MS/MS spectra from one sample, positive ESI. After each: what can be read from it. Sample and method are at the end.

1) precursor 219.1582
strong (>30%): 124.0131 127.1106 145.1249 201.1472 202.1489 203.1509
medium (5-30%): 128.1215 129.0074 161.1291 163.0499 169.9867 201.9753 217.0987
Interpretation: Tentatively the lipid MG 8:0 (C11H22O4, [M+H]+). Much of the strong signal is not assigned to this ion. Observed at 286 s.

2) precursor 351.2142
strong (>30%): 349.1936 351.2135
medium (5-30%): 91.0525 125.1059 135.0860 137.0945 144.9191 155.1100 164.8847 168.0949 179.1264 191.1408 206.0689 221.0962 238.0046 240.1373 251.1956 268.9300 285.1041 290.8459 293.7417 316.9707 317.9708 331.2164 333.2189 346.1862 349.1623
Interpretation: Tentative composition C18H32NaO5+. This spectrum alone may not be enough to confirm it. Much of the strong signal is not assigned to this ion. Observed at 297 s.

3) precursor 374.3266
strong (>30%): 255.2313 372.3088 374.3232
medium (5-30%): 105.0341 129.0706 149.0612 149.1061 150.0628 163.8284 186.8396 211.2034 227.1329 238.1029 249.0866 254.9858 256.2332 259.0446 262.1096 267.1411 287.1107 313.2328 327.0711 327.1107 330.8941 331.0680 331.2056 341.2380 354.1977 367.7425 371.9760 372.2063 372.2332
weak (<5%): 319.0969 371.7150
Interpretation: Tentative composition C21H44NO4+. Observed at 357 s.

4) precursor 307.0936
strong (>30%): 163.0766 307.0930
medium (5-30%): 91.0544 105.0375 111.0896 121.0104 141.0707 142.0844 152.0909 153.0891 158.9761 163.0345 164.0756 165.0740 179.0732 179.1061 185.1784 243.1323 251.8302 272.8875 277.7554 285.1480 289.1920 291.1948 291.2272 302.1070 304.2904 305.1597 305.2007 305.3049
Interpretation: Tentative composition C17H16NaO4+. Observed at 378 s.

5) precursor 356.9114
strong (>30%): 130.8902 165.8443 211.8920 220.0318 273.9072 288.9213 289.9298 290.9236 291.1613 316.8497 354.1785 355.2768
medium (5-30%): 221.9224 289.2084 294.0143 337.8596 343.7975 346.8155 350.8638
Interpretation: Likely inorganic or metal-containing ion. Confidence 0.65. Observed at 600 s.

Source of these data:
Species: Homo sapiens
MS platform: maXis
Sample metadata: method: electrospray ionization (positive), C18 reverse phase, maXis Impact; clinical group: healthy; extract: ethanol-water (1:1); material: skin swab
Dataset: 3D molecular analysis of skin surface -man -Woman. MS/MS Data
